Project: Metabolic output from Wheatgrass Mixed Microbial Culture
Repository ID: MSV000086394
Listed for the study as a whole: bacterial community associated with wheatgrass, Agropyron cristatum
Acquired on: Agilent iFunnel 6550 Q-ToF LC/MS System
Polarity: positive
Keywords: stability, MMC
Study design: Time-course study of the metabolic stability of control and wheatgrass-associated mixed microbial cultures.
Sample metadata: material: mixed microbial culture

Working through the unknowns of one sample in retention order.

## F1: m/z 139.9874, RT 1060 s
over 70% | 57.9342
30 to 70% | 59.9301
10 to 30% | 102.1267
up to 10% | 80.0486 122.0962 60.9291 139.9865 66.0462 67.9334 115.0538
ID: Likely inorganic or metal-containing ion. Estimated probability 0.80.

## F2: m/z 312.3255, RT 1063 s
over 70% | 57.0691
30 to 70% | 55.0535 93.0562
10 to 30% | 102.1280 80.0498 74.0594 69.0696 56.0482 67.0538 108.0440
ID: Tentative composition C20H42NO+. Estimated probability 0.77.
Chance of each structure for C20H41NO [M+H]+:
- Icosanamide, CCCCCCCCCCCCCCCCCCCC(N)=O (0.18)
- something else (0.82)
Assigned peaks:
- 55.0535 = C4H7+
- 57.0691 = C4H9+
- 67.0538 = C5H7+
- 69.0696 = C5H9+
- 74.0594 = C3H8NO+
- 102.1280 = C6H16N+

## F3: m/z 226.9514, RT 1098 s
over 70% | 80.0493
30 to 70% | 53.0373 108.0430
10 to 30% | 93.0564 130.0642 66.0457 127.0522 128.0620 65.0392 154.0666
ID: Not annotated.

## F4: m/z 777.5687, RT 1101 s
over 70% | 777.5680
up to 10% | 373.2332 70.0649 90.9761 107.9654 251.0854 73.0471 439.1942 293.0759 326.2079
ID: Fragments with one fitting formula: 70.0649 C4H8N+.

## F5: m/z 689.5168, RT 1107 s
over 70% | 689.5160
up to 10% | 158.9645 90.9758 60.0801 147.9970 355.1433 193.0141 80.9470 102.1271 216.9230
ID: Fragments with one fitting formula: 102.1271 C6H16N+, 60.0801 C3H10N+.

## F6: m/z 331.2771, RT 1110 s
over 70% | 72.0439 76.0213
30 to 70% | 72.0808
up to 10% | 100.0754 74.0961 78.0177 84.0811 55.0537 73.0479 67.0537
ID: Fragments with one fitting formula: 100.0754 C5H10NO+, 84.0811 C5H10N+, 74.0961 C4H12N+, 72.0808 C4H10N+, 72.0439 C3H6NO+.

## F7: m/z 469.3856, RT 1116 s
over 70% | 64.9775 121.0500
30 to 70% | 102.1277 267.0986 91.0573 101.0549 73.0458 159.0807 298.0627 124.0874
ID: Fragments with one fitting formula: 102.1277 C6H16N+.

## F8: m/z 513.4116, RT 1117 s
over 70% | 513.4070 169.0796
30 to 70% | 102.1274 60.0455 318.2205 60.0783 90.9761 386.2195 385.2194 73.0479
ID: Fragments with one fitting formula: 102.1274 C6H16N+.

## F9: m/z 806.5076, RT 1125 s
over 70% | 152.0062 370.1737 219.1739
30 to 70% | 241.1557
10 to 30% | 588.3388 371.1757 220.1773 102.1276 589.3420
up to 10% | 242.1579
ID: [M+Na]+ of C48H69N3O6; best candidate, uncertain: Irganox 3114, CC(C)(C)c1cc(Cn2c(=O)n(Cc3cc(C(C)(C)C)c(O)c(C(C)(C)C)c3)c(=O)n(Cc3cc(C(C)(C)C)c(O)c(C(C)(C)C)c3)c2=O)cc(C(C)(C)C)c1O. Estimated probability 0.67.
Chance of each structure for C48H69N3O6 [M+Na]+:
- Irganox 3114, CC(C)(C)c1cc(Cn2c(=O)n(Cc3cc(C(C)(C)C)c(O)c(C(C)(C)C)c3)c(=O)n(Cc3cc(C(C)(C)C)c(O)c(C(C)(C)C)c3)c2=O)cc(C(C)(C)C)c1O (0.67)
- something else (0.33)
Assigned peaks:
- 102.1276 = C6H16N+
- 152.0062 = C3H3N3NaO3+
- 219.1739 = C15H23O+
- 241.1557 = C15H22NaO+
- 588.3388 = C33H47N3NaO5+

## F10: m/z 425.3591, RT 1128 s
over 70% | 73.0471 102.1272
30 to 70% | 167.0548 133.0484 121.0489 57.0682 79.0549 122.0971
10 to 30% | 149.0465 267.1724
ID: Fragments with one fitting formula: 102.1272 C6H16N+.

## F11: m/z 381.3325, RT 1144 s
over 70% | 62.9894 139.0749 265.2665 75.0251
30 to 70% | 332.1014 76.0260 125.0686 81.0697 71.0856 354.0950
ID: Fragments with one fitting formula: 81.0697 C6H9+, 71.0856 C5H11+.

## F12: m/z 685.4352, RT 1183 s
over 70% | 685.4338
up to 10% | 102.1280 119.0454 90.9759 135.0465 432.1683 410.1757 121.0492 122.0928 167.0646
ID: Fragments with one fitting formula: 102.1280 C6H16N+.

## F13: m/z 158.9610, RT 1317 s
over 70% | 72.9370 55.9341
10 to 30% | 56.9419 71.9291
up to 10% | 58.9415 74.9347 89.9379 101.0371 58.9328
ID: Likely inorganic or metal-containing ion. Estimated probability 0.80.
